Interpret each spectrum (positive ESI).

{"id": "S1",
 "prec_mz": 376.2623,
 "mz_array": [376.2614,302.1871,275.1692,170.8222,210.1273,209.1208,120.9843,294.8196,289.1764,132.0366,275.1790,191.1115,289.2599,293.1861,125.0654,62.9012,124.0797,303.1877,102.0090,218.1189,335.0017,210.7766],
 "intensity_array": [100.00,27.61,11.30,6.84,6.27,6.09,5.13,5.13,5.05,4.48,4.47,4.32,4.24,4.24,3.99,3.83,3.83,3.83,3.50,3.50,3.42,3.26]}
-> Ion formula probably C21H34N3O3+. This spectrum alone may not be enough to confirm it. Retention time: 10.4 min. CE 15.

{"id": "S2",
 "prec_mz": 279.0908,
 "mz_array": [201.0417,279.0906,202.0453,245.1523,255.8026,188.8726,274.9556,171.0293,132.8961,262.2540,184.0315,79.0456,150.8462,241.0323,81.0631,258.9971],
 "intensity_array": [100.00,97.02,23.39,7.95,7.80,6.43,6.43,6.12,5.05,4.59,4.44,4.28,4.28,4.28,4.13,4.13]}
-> Losses from the precursor: C6H6 to 201.0417. [M+H]+ of C18H15OP; best candidate, uncertain: Triphenylphosphine oxide, O=P(c1ccccc1)(c1ccccc1)c1ccccc1. Some main peaks are unassigned, so the spectrum may be mixed. Retention time: 10.5 min. CE 15.

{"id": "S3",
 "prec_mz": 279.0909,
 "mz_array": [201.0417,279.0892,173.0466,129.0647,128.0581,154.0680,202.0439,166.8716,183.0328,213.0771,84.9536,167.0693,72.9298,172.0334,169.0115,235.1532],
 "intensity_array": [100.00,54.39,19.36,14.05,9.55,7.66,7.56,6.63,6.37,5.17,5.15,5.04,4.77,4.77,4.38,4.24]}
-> Losses from the precursor: C6H6 to 201.0417. [M+H]+ of C18H15OP; best candidate, uncertain: Triphenylphosphine oxide, O=P(c1ccccc1)(c1ccccc1)c1ccccc1. Some main peaks are unassigned, so the spectrum may be mixed. Retention time: 10.5 min. CE 15.

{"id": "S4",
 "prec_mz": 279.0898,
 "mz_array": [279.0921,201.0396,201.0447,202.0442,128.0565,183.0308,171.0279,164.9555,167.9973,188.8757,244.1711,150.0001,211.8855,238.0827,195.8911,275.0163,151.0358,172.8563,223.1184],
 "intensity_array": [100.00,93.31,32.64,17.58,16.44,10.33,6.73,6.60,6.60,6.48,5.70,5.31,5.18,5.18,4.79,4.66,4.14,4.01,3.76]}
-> Losses from the precursor: C6H6 to 201.0447. The ion is C18H16OP+. This scan alone may not settle the call. Some main peaks are unassigned, so the spectrum may be mixed. Retention time: 10.5 min. CE 15.

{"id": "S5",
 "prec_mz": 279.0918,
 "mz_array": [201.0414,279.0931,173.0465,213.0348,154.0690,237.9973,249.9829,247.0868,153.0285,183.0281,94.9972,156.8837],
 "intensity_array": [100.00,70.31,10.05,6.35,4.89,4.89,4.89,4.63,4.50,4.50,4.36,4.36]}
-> The ion is C18H16OP+. Some main peaks are unassigned, so the spectrum may be mixed. Retention time: 10.5 min. CE 15.

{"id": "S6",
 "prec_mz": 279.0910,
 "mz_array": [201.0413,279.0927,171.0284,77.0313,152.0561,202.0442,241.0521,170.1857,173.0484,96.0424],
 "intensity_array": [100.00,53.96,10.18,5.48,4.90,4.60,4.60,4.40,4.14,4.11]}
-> Ion formula probably C18H16OP+. Some main peaks are unassigned, so the spectrum may be mixed. Retention time: 10.4 min. CE 15.

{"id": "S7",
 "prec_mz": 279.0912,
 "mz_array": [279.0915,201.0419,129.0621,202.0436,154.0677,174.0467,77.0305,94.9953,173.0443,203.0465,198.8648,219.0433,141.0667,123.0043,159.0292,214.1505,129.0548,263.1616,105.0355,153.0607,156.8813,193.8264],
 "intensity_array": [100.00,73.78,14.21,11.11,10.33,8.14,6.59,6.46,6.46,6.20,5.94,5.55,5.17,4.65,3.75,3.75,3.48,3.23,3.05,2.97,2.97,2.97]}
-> Losses from the precursor: C6H6 to 201.0419. Ion formula probably C18H16OP+. Some main peaks are unassigned, so the spectrum may be mixed. Retention time: 10.5 min. CE 15.

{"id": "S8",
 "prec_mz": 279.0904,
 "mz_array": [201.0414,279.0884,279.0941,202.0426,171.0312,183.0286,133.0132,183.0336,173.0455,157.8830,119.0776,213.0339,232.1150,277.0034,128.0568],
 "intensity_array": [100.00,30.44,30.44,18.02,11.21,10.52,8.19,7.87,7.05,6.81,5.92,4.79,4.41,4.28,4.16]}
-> Losses from the precursor: C6H6 to 201.0414. [M+H]+ of C18H15OP, probably Triphenylphosphine oxide, O=P(c1ccccc1)(c1ccccc1)c1ccccc1. Some main peaks are unassigned, so the spectrum may be mixed. Retention time: 10.4 min. CE 15.

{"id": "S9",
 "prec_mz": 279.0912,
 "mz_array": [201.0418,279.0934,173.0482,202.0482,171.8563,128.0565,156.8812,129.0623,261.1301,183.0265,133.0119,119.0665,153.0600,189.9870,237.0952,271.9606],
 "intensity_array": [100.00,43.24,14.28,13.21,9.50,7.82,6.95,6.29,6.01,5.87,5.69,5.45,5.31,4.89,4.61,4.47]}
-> Losses from the precursor: C6H6 to 201.0418. Ion formula probably C18H16OP+. Some main peaks are unassigned, so the spectrum may be mixed. Retention time: 10.5 min. CE 15.

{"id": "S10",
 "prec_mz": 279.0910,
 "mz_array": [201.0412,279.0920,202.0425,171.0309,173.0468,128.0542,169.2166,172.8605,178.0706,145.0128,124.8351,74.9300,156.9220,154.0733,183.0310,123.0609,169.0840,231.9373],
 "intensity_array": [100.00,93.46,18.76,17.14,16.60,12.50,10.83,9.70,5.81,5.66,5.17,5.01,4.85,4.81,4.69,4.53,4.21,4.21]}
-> [M+H]+ of C18H15OP, probably Triphenylphosphine oxide, O=P(c1ccccc1)(c1ccccc1)c1ccccc1. Some main peaks are unassigned, so the spectrum may be mixed. Retention time: 10.4 min. CE 15.

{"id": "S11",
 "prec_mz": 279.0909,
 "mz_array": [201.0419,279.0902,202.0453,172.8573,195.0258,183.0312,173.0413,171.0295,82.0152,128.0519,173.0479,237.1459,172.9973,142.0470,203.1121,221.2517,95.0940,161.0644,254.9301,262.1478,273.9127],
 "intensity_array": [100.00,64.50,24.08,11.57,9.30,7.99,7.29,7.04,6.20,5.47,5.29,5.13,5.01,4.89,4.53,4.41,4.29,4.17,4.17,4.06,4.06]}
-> Losses from the precursor: C6H6 to 201.0419. Ion formula probably C18H16OP+. Some main peaks are unassigned, so the spectrum may be mixed. Retention time: 10.5 min. CE 15.

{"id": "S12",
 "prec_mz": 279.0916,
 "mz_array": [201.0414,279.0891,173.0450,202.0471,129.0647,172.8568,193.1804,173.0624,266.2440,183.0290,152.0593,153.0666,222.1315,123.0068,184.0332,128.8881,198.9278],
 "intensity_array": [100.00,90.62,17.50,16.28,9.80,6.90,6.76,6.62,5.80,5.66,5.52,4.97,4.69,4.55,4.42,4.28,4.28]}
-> [M+H]+ of C18H15OP; best candidate, uncertain: Triphenylphosphine oxide, O=P(c1ccccc1)(c1ccccc1)c1ccccc1. Some main peaks are unassigned, so the spectrum may be mixed. Retention time: 10.4 min. CE 15.

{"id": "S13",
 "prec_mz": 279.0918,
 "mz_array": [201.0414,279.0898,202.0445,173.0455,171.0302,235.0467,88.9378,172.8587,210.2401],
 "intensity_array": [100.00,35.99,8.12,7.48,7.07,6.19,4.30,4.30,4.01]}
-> [M+H]+ of C18H15OP, probably Triphenylphosphine oxide, O=P(c1ccccc1)(c1ccccc1)c1ccccc1. Some main peaks are unassigned, so the spectrum may be mixed. Retention time: 10.5 min. CE 15.

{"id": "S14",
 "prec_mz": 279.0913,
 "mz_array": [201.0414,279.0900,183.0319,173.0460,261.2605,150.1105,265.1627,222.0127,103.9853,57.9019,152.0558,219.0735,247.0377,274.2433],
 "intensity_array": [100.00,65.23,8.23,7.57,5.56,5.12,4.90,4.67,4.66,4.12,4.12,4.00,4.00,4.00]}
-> Ion formula probably C18H16OP+. Some main peaks are unassigned, so the spectrum may be mixed. Retention time: 10.5 min. CE 15.

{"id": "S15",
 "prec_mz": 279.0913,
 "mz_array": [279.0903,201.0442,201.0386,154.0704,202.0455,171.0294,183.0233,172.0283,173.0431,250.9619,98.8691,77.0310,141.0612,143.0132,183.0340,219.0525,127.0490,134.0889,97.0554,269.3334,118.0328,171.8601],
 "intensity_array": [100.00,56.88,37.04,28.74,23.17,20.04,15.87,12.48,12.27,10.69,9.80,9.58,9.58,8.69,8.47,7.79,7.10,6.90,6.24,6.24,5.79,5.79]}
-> Losses from the precursor: C6H6 to 201.0442. The ion is C18H16OP+. This scan alone may not settle the call. Retention time: 10.5 min. CE 15.

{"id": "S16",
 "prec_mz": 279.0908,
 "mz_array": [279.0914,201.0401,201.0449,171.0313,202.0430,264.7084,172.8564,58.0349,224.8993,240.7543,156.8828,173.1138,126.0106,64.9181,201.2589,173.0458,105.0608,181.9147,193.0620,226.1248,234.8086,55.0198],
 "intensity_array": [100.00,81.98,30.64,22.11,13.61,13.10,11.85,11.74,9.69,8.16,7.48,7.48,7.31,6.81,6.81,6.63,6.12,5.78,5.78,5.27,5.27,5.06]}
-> Losses from the precursor: C6H6 to 201.0449. Ion formula probably C18H16OP+. Retention time: 10.5 min. CE 15.

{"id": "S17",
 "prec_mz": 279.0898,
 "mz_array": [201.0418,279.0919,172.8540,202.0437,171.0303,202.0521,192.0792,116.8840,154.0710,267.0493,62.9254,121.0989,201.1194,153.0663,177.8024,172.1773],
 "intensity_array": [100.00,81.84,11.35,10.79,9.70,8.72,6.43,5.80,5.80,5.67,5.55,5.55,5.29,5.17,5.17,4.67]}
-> Losses from the precursor: C6H6 to 201.0418. Ion formula probably C18H16OP+. This scan alone may not settle the call. Some main peaks are unassigned, so the spectrum may be mixed. Retention time: 10.5 min. CE 15.

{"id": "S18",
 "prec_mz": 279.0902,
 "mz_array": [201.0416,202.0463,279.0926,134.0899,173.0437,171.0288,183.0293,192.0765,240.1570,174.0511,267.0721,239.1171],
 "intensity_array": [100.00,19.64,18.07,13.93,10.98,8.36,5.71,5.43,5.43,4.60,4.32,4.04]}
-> Losses from the precursor: C6H6 to 201.0416. [M+H]+ of C18H15OP, probably Triphenylphosphine oxide, O=P(c1ccccc1)(c1ccccc1)c1ccccc1. Some main peaks are unassigned, so the spectrum may be mixed. Retention time: 10.4 min. CE 15.

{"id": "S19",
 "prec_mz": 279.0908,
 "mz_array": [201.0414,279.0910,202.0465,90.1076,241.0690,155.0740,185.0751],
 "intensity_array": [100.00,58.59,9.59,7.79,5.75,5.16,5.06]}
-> Losses from the precursor: C6H6 to 201.0414. Ion formula probably C18H16OP+. This scan alone may not settle the call. Some main peaks are unassigned, so the spectrum may be mixed. Retention time: 10.5 min. CE 15.

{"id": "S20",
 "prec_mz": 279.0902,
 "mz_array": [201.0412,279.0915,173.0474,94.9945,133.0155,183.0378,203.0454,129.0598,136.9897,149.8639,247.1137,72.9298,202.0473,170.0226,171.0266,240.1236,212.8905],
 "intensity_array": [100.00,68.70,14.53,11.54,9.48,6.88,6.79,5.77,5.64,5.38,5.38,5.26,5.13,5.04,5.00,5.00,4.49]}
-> Losses from the precursor: C6H6 to 201.0412. Ion formula probably C18H16OP+. Some main peaks are unassigned, so the spectrum may be mixed. Retention time: 10.4 min. CE 15.

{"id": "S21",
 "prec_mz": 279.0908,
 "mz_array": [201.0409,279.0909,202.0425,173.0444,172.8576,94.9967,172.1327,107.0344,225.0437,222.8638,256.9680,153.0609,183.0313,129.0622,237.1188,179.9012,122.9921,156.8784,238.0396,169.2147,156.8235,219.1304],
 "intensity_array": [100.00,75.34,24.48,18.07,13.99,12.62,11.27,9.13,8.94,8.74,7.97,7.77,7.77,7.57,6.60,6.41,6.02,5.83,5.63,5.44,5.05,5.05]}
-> Ion formula probably C18H16OP+. Some main peaks are unassigned, so the spectrum may be mixed. Retention time: 10.5 min. CE 15.

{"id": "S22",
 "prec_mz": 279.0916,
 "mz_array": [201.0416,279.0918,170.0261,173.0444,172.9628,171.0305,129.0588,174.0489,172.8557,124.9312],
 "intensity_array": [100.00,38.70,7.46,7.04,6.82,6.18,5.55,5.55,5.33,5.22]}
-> [M+H]+ of C18H15OP; best candidate, uncertain: Triphenylphosphine oxide, O=P(c1ccccc1)(c1ccccc1)c1ccccc1. Some main peaks are unassigned, so the spectrum may be mixed. Retention time: 10.4 min. CE 15.

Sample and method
Instrument: Waters SYNAPT G2-S
